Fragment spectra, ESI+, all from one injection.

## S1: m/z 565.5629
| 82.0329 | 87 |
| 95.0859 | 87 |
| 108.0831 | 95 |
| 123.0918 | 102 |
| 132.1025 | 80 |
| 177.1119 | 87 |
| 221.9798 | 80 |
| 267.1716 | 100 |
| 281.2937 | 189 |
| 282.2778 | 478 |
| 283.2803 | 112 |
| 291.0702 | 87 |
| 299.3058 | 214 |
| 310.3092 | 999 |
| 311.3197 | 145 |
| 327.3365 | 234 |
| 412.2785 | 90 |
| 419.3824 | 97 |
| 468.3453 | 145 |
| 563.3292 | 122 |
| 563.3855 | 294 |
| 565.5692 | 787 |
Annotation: Likely N-[2-(hexadecanoylamino)ethyl]octadecanamide, CCCCCCCCCCCCCCCCCC(=O)NCCNC(=O)CCCCCCCCCCCCCCC or a close isomer (C36H72N2O2, [M+H]+). Class: Fatty Acyls. This scan alone may not settle the call. (p = 0.70). Eluted at 8.9 min.
Possible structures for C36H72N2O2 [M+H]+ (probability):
70% N-[2-(hexadecanoylamino)ethyl]octadecanamide, CCCCCCCCCCCCCCCCCC(=O)NCCNC(=O)CCCCCCCCCCCCCCC
30% not listed
Assigned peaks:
m/z 95.0859 C7H11+
m/z 123.0918 C7H11N2+
m/z 132.1025 C6H14NO2+
m/z 281.2937 C18H37N2+
m/z 282.2778 C18H36NO+
m/z 299.3058 C18H39N2O+
m/z 310.3092 C20H40NO+
m/z 327.3365 C20H43N2O+
m/z 565.5692 C36H73N2O2+ (precursor)

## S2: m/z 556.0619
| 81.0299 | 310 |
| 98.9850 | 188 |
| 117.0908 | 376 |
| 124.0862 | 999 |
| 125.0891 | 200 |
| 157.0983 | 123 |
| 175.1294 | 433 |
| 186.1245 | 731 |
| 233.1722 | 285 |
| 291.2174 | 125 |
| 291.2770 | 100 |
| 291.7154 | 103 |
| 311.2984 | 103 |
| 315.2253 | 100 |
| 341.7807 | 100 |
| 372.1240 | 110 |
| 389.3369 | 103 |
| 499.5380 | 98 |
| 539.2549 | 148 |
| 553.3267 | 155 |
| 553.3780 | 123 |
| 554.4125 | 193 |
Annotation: Ion formula probably C22H18Cl2F6N3O3+. (p = 0.69). Eluted at 8.9 min.
Possible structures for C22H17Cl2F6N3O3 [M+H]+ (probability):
25% Fluralaner, Cc1cc(C2=NOC(c3cc(Cl)cc(Cl)c3)(C(F)(F)F)C2)ccc1C(=O)NCC(O)=NCC(F)(F)F
75% not listed
Assigned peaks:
m/z 98.9850 CH4ClO3+
m/z 117.0908 C6H13O2+
m/z 124.0862 C6H10N3+
m/z 175.1294 C10H17F2+

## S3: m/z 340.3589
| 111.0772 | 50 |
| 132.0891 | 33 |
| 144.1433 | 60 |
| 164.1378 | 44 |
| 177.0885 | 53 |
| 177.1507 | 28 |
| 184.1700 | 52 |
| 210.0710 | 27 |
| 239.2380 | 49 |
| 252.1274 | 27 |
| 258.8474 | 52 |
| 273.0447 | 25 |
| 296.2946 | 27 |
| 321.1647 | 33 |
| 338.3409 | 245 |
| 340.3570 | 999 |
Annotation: Ion formula probably C22H46NO+. This scan alone may not settle the call. Eluted at 8.9 min.

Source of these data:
Organism or sample type: Homo sapiens
Instrument: maXis
Study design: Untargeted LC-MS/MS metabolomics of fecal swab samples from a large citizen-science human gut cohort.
Material: feces
Clinical group: unhealthy (not otherwise specified)
Extract: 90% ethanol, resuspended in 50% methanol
Title: AmericanGut3K dataset
Accession: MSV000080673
